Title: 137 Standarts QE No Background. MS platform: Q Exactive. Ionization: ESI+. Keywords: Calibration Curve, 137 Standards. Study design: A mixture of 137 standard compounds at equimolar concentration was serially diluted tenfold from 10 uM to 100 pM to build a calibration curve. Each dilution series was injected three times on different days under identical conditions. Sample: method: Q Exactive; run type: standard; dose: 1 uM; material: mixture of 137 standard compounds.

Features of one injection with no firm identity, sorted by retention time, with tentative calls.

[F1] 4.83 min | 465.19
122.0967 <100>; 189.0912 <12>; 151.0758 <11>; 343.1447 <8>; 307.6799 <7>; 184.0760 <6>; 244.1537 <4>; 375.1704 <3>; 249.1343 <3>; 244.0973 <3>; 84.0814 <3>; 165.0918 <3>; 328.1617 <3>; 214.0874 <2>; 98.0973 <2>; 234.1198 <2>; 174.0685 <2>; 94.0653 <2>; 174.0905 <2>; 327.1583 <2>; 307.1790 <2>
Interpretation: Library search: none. Formula: undetermined. Fragments with one fitting formula: 122.0967 C8H12N+.

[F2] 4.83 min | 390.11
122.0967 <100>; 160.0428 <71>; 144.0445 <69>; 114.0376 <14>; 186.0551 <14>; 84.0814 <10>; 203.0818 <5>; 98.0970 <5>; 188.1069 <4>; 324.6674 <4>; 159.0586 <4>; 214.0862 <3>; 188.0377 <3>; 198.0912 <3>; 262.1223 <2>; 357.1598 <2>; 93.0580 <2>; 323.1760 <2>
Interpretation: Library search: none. Formula: undetermined. Fragments with one fitting formula: 122.0967 C8H12N+, 84.0814 C5H10N+.

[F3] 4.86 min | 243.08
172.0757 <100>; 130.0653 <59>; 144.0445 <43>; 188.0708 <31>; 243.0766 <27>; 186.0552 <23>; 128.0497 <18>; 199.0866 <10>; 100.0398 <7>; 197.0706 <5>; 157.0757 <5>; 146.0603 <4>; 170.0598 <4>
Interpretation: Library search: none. Formula: undetermined. Fragments with one fitting formula: 100.0398 C4H6NO2+.

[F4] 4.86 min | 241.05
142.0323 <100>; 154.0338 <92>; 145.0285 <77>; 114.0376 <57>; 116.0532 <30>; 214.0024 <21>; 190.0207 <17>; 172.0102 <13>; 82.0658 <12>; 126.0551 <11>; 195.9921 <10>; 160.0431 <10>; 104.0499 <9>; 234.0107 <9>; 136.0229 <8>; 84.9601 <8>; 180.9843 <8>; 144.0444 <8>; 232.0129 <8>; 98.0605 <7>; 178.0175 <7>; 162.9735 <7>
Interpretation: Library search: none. Formula: undetermined. Fragments with one fitting formula: 126.0551 C6H8NO2+, 104.0499 C7H6N+, 82.0658 C5H8N+.

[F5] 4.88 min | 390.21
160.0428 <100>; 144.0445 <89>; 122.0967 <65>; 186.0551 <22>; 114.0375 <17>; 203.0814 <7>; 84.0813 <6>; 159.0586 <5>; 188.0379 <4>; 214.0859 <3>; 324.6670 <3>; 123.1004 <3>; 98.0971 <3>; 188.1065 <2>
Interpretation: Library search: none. Formula: undetermined. Fragments with one fitting formula: 122.0967 C8H12N+, 84.0813 C5H10N+.

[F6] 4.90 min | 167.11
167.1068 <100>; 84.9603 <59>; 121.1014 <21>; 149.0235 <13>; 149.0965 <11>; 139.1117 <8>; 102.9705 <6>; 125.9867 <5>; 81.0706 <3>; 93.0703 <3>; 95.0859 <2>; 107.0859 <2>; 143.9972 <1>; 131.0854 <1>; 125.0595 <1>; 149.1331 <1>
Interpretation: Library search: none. Formula: undetermined.

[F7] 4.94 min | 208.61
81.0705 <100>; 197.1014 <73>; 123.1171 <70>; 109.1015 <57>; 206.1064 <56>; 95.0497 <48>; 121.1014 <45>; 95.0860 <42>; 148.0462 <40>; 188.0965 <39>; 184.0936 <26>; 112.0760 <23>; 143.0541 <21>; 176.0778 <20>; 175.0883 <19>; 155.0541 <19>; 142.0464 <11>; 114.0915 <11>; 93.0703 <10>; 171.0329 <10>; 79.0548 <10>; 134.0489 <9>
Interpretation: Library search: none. Formula: undetermined.

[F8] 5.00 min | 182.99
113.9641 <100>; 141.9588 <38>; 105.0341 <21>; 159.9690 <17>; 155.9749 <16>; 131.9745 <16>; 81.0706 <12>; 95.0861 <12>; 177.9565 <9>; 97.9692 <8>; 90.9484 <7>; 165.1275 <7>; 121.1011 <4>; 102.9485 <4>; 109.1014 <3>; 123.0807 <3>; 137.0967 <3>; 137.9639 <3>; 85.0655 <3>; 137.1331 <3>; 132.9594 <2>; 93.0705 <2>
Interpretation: Reads as inorganic or metal-containing ion. Confidence 0.80.

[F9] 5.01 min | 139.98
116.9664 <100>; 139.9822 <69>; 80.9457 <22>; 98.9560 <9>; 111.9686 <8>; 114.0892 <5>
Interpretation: Reads as inorganic or metal-containing ion. Confidence 0.80.

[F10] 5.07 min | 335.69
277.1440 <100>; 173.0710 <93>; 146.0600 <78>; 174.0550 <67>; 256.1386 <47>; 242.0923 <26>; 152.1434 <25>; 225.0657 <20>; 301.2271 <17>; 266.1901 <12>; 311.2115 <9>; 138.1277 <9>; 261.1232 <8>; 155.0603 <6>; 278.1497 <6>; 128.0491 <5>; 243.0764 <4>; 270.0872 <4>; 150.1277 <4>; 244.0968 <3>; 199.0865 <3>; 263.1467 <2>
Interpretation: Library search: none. Formula: undetermined. Fragments with one fitting formula: 128.0491 C9H6N+.

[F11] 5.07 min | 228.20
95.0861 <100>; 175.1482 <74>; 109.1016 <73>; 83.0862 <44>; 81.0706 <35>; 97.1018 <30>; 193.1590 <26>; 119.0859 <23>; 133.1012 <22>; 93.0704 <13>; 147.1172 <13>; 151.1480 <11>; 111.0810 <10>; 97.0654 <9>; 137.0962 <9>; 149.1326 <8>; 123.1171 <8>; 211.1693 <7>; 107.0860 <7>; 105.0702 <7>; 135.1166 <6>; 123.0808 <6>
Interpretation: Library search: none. Formula: undetermined.

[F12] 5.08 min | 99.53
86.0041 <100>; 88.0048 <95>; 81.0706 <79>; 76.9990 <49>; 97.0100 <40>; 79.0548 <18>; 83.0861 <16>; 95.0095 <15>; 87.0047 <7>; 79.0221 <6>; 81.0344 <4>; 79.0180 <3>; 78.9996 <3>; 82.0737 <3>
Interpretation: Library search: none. Formula: undetermined.

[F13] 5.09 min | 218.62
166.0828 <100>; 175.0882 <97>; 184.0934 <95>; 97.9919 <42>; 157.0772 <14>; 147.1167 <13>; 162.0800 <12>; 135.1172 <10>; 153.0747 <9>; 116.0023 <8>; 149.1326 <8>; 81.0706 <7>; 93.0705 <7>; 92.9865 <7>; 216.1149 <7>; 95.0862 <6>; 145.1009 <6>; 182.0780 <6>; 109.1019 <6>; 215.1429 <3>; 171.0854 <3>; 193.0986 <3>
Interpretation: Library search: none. Formula: undetermined.

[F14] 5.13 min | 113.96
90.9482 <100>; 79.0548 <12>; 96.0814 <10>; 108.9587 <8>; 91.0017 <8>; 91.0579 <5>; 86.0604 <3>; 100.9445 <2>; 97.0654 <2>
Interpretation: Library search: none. Formula: undetermined.

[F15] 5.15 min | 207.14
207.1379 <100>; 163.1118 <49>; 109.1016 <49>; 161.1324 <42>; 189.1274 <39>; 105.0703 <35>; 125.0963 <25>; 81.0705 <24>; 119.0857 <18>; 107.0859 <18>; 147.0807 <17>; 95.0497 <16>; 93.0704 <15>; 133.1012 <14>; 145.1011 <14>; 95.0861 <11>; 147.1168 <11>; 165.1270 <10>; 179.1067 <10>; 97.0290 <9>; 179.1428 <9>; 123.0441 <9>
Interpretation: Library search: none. Formula: undetermined. Fragments with one fitting formula: 125.0963 C8H13O+, 109.1016 C8H13+, 105.0703 C8H9+.
